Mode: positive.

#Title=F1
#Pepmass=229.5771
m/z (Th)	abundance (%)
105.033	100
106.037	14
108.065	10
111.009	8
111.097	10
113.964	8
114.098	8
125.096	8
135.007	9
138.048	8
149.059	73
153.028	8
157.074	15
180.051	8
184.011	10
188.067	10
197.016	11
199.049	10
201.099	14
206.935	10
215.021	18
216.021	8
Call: Not annotated. Retention time: 116 s.

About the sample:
Organism: Homo sapiens
Acquired on: maXis
Study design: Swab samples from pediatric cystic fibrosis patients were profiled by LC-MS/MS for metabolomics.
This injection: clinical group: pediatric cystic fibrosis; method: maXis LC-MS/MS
Study: Pediatric CF samples
